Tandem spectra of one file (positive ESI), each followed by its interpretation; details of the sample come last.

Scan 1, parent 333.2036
strong (>30%): 149.0593 [C9H9O2+]
medium (5-30%): 333.2046 [C18H30NaO4+ (precursor)] 150.0615 139.0087 123.0796 [C8H11O+] 106.0375 105.0341 [C7H5O+]
weak (<5%): 193.0404
Result: Ion C18H30NaO4+, likely [M+Na]+ of C18H30O4; structure open. Another ion of the same compound would help confirm this. Estimated probability 0.83. Observed at 6.3 min.

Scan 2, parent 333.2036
strong (>30%): 149.0591 [C9H9O2+] 105.0331 [C7H5O+]
medium (5-30%): 333.2024 [C18H30NaO4+ (precursor)] 275.1535 150.0642 131.0016
weak (<5%): 215.0227 139.0086
Result: Ion C18H30NaO4+, likely [M+Na]+ of C18H30O4; structure open. Another ion of the same compound would help confirm this. Estimated probability 0.83. Observed at 6.3 min.

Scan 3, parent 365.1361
strong (>30%): 365.1351 [C20H22NaO5+ (precursor)]
medium (5-30%): 163.0750 [C10H11O2+] 105.0337 [C7H5O+]
weak (<5%): 216.0246 215.0228 197.0120 180.0034 179.0001 164.0778 160.9906 106.0369 86.0964 77.0396 [C6H5+]
Result: [M+Na]+ of C20H22O5; best candidate, uncertain: Di(propylene glycol) dibenzoate, CC(COCC(C)OC(=O)c1ccccc1)OC(=O)c1ccccc1. Likely class: Benzene and substituted derivatives. Estimated probability 0.54. Observed at 6.5 min.
Chance of each structure for C20H22O5 [M+Na]+: Di(propylene glycol) dibenzoate, CC(COCC(C)OC(=O)c1ccccc1)OC(=O)c1ccccc1: 54%; 2-(2-benzoyloxypropoxy)propyl benzoate, CC(COC(=O)c1ccccc1)OCC(C)OC(=O)c1ccccc1: 16%; 2-(1-benzoyloxypropan-2-yloxy)propyl benzoate, CC(COC(=O)c1ccccc1)OC(C)COC(=O)c1ccccc1: 7%; other: 23%

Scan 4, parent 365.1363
strong (>30%): 365.1354 [C20H22NaO5+ (precursor)]
medium (5-30%): 215.0228 197.0120 163.0755 [C10H11O2+] 105.0336 [C7H5O+]
weak (<5%): 243.0989 [C13H16NaO3+] 198.0161 179.0007 164.0790 160.9908 106.0369
Result: [M+Na]+ of C20H22O5; best candidate, uncertain: Di(propylene glycol) dibenzoate, CC(COCC(C)OC(=O)c1ccccc1)OC(=O)c1ccccc1. Likely class: Benzene and substituted derivatives. Estimated probability 0.55. Observed at 6.7 min.
Chance of each structure for C20H22O5 [M+Na]+: Di(propylene glycol) dibenzoate, CC(COCC(C)OC(=O)c1ccccc1)OC(=O)c1ccccc1: 55%; 2-(2-benzoyloxypropoxy)propyl benzoate, CC(COC(=O)c1ccccc1)OCC(C)OC(=O)c1ccccc1: 16%; 2-(1-benzoyloxypropan-2-yloxy)propyl benzoate, CC(COC(=O)c1ccccc1)OC(C)COC(=O)c1ccccc1: 7%; other: 22%

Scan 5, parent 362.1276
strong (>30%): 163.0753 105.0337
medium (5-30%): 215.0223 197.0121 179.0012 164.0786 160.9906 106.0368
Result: Ranked ion formulas (unconfirmed): C15H24NO7S+ (score 0.13, explains 83%). Observed at 6.7 min.

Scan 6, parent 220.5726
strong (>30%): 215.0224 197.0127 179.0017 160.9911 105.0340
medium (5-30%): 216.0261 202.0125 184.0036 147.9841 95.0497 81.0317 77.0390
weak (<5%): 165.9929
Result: Unassigned. Observed at 6.8 min.

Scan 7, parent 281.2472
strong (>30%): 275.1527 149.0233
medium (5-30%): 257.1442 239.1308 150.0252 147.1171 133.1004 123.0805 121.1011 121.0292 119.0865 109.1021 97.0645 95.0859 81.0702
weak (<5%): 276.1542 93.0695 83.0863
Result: Composition C18H33O2+; not identified further. This scan alone may not settle the call. Some main peaks are unassigned, so the spectrum may be mixed. Observed at 6.9 min.

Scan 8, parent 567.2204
strong (>30%): 567.2200 [C29H36NaO10+ (precursor)]
medium (5-30%): 445.1844 347.1106 [C16H20NaO7+]
weak (<5%): 565.2965 564.4021 446.1837 375.1392 349.1143 348.1120 233.0783 [C11H14NaO4+] 181.0826 163.0740 [C8H12NaO2+] 123.0411 105.0337 [C7H5O+]
Result: Ion C29H36NaO10+, likely [M+Na]+ of C29H36O10; structure open. Estimated probability 0.81. Observed at 6.9 min.

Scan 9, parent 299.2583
strong (>30%): 141.1268 [C9H17O+] 135.1157 133.1006 [C10H13+] 123.1166 [C9H15+] 121.1015 [C9H13+] 109.1018 [C8H13+] 107.0851 [C8H11+] 95.0863 [C7H11+] 81.0705 [C6H9+] 71.0860 [C5H11+]
medium (5-30%): 253.2521 [C17H33O+] 175.1466 163.1481 [C12H19+] 147.1161 [C11H15+] 119.0842 105.0688 97.1016 [C7H13+] 93.0701 [C7H9+] 91.0545 [C7H7+] 83.0853 [C6H11+] 79.0555 67.0554
Result: [M+H]+ of C18H34O3; best candidate, uncertain: 10-Oxooctadecanoic acid, CCCCCCCCC(=O)CCCCCCCCC(=O)O. Estimated probability 0.65. Observed at 7.3 min.
Chance of each structure for C18H34O3 [M+H]+: 10-Oxooctadecanoic acid, CCCCCCCCC(=O)CCCCCCCCC(=O)O: 65%; other: 35%

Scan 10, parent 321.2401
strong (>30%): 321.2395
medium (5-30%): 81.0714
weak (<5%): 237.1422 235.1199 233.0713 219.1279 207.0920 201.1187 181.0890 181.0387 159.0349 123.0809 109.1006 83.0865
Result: Composition C18H34NaO3+; not identified further. Another ion of the same compound would help confirm this. Observed at 7.3 min.

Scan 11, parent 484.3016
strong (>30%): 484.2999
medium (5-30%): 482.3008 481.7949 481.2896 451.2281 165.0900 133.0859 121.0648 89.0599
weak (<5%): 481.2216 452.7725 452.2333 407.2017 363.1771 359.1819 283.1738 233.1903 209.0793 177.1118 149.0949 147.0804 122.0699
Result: Small ions: 133.0859 C6H13O3+, 121.0648 C8H9O+, 89.0599 C4H9O2+. Possible markers: 133.0859 (polyethylene glycol unit), 89.0599 (polyethylene glycol unit). Observed at 7.4 min.

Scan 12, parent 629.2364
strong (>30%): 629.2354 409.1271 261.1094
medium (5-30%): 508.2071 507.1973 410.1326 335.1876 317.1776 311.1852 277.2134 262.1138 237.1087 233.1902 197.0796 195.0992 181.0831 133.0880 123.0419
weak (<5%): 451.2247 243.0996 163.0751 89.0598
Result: Small ions: 89.0598 C4H9O2+. Observed at 7.7 min.

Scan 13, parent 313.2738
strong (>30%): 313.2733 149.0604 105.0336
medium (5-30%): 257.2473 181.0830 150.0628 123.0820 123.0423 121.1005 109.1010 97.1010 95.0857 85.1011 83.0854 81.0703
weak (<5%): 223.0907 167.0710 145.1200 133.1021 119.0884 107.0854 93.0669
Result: Composition C19H37O3+; not identified further. This scan alone may not settle the call. Observed at 7.7 min.

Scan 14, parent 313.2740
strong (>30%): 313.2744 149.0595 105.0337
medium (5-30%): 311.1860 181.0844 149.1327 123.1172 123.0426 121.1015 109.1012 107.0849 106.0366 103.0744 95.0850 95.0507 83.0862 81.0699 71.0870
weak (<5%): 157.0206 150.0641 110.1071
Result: Composition C19H37O3+; not identified further. This scan alone may not settle the call. Observed at 7.8 min.

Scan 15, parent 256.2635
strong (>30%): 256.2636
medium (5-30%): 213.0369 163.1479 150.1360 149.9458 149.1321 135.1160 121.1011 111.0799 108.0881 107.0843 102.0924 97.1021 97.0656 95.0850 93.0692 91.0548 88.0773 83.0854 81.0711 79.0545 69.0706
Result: Composition C16H34NO+; not identified further. Observed at 7.8 min.

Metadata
Organism: Homo sapiens
Acquired on: maXis
Run details: material: infant stool; clinical group: preterm infant; method: C18 RP-UHPLC, positive mode, Bruker maXis
Project: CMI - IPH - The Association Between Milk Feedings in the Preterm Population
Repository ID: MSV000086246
